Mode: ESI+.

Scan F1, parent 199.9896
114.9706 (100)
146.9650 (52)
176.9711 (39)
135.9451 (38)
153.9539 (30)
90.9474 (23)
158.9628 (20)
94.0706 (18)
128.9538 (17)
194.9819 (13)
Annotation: Likely inorganic or metal-containing ion. It comes off at 1.8 min.

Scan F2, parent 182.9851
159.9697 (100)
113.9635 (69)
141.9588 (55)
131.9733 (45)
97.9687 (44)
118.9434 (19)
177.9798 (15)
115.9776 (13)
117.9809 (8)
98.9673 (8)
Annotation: Likely inorganic or metal-containing ion. It comes off at 1.9 min.

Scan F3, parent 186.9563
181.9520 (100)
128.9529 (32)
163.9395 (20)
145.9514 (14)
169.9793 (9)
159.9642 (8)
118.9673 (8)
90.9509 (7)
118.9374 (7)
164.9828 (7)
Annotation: Likely inorganic or metal-containing ion. A better scan would help confirm this. It comes off at 2.4 min.

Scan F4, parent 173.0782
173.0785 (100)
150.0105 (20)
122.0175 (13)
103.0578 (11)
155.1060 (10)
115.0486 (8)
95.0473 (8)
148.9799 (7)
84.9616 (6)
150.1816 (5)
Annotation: Tentative composition C6H14NaO4+. Another ion of the same compound would help confirm this. It comes off at 2.6 min.

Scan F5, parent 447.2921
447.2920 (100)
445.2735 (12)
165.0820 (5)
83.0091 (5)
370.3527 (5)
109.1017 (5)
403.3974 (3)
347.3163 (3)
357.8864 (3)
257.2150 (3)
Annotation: Tentative composition C21H44NaO8+. Another ion of the same compound would help confirm this. It comes off at 2.9 min.

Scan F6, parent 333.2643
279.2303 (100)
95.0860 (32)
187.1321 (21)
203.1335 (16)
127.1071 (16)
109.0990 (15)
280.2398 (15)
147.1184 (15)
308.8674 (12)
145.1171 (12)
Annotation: Ion C18H37O5+, likely [M+H]+ of C18H36O5; structure open. Class: Fatty Acyls. It comes off at 3.4 min.
Peak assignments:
  m/z 279.2303 C18H31O2+ (3 H2O lost)
  m/z 187.1321 C10H19O3+
  m/z 95.0860 C7H11+
Chance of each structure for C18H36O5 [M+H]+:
  0.05 Isophloionolic acid, O=C(O)CCCCCCCC(O)C(O)CCCCCCCCO
  0.03 9,10,13-trihydroxystearic acid, CCCCCC(O)CCC(O)C(O)CCCCCCCC(=O)O
  0.03 9,10,12-trihydroxyoctadecanoic acid, CCCCCCC(O)CC(O)C(O)CCCCCCCC(=O)O
  0.89 other

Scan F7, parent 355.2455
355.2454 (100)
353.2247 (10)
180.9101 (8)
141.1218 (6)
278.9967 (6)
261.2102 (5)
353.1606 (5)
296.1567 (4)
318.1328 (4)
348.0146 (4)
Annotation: Tentative composition C18H36NaO5+. Another ion of the same compound would help confirm this. It comes off at 3.4 min.

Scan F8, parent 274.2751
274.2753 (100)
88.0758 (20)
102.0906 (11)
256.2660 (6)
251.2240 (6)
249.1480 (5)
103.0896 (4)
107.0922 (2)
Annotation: Tentatively Lauryldiethanolamine, CCCCCCCCCCCCN(CCO)CCO or a related isomer (C16H35NO2, [M+H]+). It comes off at 4.0 min.
Peak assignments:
  m/z 274.2753 C16H36NO2+ (precursor)
  m/z 102.0906 C5H12NO+
  m/z 88.0758 C4H10NO+
Chance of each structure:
  0.61 Lauryldiethanolamine, CCCCCCCCCCCCN(CCO)CCO as [M+H]+
  0.12 Palmitic acid, CCCCCCCCCCCCCCCC(=O)O as [M+NH4]+
  0.27 other

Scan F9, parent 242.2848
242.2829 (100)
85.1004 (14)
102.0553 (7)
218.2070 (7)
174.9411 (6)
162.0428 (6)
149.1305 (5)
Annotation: The ion is C16H36N+. It comes off at 4.2 min.

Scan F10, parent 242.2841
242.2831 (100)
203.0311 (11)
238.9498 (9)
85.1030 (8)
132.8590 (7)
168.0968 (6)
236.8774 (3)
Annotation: The ion is C16H36N+. It comes off at 4.6 min.

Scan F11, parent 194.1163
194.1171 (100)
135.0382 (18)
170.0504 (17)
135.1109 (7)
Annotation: Tentative composition C11H16NO2+. A better scan would help confirm this. It comes off at 4.7 min.

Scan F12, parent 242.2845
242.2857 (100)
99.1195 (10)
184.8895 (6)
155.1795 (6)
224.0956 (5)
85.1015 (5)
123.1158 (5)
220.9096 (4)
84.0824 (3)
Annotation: The ion is C16H36N+. It comes off at 5.5 min.

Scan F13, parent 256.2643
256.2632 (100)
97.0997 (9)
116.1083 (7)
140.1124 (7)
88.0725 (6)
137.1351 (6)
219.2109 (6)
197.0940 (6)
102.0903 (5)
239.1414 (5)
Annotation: Ion C16H34NO+, likely [M+H]+ of C16H33NO; structure open. It comes off at 5.9 min.

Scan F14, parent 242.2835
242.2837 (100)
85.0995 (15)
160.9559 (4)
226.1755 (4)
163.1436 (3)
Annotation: The ion is C16H36N+. A better scan would help confirm this. It comes off at 6.5 min.

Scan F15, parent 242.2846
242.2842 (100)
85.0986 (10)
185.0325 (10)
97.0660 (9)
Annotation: The ion is C16H36N+. It comes off at 6.9 min.

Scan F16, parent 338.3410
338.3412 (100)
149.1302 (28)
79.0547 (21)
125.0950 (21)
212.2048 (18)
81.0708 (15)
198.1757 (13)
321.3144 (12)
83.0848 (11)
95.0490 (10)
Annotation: The ion is C22H44NO+. A better scan would help confirm this. It comes off at 6.9 min.

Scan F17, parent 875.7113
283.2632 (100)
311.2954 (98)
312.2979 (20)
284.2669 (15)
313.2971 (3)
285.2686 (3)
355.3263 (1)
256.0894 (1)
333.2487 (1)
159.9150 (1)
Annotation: Tentatively CCCCCCCCCCCCCCCCCC(=O)OCCOCCOCCOCCOCCOCCOCCOCCOC(=O)CCCCCCCCCCCCCCC or a related isomer (C50H98O11, [M+H]+). It comes off at 7.3 min.
Peak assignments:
  m/z 311.2954 C20H39O2+
  m/z 283.2632 C18H35O2+
Chance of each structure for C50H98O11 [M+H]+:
  0.40 CCCCCCCCCCCCCCCCCC(=O)OCCOCCOCCOCCOCCOCCOCCOCCOC(=O)CCCCCCCCCCCCCCC
  0.60 other

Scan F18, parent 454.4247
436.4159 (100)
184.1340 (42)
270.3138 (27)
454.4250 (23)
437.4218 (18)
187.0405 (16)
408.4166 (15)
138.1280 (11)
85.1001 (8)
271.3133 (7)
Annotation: Tentatively 10-(octadecylamino)-10-oxodecanoic acid, CCCCCCCCCCCCCCCCCCNC(=O)CCCCCCCCC(=O)O or a related isomer (C28H55NO3, [M+H]+). Class: Fatty Acyls. It comes off at 7.3 min.
Peak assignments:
  m/z 454.4250 C28H56NO3+ (precursor)
  m/z 436.4159 C28H54NO2+ (H2O lost)
  m/z 270.3138 C18H40N+
  m/z 184.1340 C10H18NO2+
  m/z 138.1280 C9H16N+
  m/z 85.1001 C6H13+
Chance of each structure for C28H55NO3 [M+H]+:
  0.63 10-(octadecylamino)-10-oxodecanoic acid, CCCCCCCCCCCCCCCCCCNC(=O)CCCCCCCCC(=O)O
  0.37 other

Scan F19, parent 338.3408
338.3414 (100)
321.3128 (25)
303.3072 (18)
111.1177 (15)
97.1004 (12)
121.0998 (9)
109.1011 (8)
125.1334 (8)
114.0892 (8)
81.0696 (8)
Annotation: The ion is C22H44NO+. A better scan would help confirm this. It comes off at 7.4 min.
Peak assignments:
  m/z 338.3414 C22H44NO+ (precursor)
  m/z 125.1334 C9H17+
  m/z 111.1177 C8H15+
  m/z 109.1011 C8H13+
  m/z 97.1004 C7H13+
  m/z 81.0696 C6H9+

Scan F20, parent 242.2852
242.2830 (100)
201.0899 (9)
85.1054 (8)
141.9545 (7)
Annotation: Tentative composition C16H36N+. It comes off at 7.5 min.

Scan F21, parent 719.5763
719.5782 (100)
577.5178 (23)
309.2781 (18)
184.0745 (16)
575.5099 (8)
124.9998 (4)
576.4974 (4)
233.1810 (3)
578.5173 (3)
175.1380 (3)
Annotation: No formula scored well. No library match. It comes off at 7.8 min.

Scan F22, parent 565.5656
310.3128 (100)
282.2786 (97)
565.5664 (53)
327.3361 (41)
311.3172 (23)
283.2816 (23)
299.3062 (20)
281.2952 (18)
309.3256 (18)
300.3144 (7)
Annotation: The ion is C36H73N2O2+. It comes off at 7.9 min.
Peak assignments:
  m/z 565.5664 C36H73N2O2+ (precursor)
  m/z 327.3361 C20H43N2O+
  m/z 309.3256 C20H41N2+
  m/z 299.3062 C18H39N2O+
  m/z 282.2786 C18H36NO+
  m/z 281.2952 C18H37N2+

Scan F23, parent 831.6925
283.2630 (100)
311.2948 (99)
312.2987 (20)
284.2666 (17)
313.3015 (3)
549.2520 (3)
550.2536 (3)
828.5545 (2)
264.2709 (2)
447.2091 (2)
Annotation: Tentative composition C48H95O10+. Another ion of the same compound would help confirm this. It comes off at 8.0 min.
Peak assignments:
  m/z 311.2948 C20H39O2+
  m/z 283.2630 C18H35O2+

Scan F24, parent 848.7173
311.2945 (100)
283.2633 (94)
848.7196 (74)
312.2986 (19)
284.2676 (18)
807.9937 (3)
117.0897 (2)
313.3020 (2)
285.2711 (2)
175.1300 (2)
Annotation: Tentatively CCCCCCCCCCCCCCCCCC(=O)OCCOCCOCCOCCOCCOCCOCCOC(=O)CCCCCCCCCCCCCCC or a related isomer (C48H94O10, [M+NH4]+). Class: Glycerolipids. It comes off at 8.0 min.
Peak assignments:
  m/z 848.7196 C48H98NO10+ (precursor)
  m/z 311.2945 C20H39O2+
  m/z 283.2633 C18H35O2+
Chance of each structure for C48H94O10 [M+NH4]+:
  0.46 CCCCCCCCCCCCCCCCCC(=O)OCCOCCOCCOCCOCCOCCOCCOC(=O)CCCCCCCCCCCCCCC
  0.54 other

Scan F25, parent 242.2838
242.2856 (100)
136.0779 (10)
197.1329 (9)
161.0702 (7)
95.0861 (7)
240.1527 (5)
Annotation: Tentative composition C16H36N+. It comes off at 8.0 min.

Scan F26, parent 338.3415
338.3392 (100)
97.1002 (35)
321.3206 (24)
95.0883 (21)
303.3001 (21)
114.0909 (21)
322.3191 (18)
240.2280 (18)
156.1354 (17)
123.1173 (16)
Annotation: Probably FA 22:1 amide, C22H43NO, as [M+H]+. Much of the strong signal is not assigned to this ion. It comes off at 8.1 min.

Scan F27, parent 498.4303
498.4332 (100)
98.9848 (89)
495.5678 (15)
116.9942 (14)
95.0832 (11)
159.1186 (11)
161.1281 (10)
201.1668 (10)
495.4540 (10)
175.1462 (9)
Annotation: Tentative composition C33H56NO2+. Much of the strong signal is not assigned to this ion. It comes off at 8.1 min.

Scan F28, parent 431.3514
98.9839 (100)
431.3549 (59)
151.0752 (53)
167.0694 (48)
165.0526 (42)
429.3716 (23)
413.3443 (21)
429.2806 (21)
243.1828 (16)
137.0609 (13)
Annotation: Tentative composition C28H47O3+. It comes off at 8.3 min.

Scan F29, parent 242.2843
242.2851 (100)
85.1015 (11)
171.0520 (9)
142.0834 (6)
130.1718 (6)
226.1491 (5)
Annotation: The ion is C16H36N+. It comes off at 8.5 min.

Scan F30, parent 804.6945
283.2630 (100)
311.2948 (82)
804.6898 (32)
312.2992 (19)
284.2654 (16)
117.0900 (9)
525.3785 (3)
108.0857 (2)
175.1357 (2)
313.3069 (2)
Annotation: [M+NH4]+ of C46H90O9; probably CCCCCCCCCCCCCCCCCC(=O)OCCOCCOCCOCCOCCOCCOC(=O)CCCCCCCCCCCCCCC or a near isomer. It comes off at 8.7 min.
Peak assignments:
  m/z 804.6898 C46H94NO9+ (precursor)
  m/z 311.2948 C20H39O2+
  m/z 283.2630 C18H35O2+
  m/z 117.0900 C6H13O2+
Chance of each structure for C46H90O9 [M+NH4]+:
  0.73 CCCCCCCCCCCCCCCCCC(=O)OCCOCCOCCOCCOCCOCCOC(=O)CCCCCCCCCCCCCCC
  0.27 other

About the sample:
Acquired on: maXis
Sample: run type: blank; method: RP C18 LC-MS/MS positive, maXis qTOF
Title: AMG 500 antibiotics 09222016
Repository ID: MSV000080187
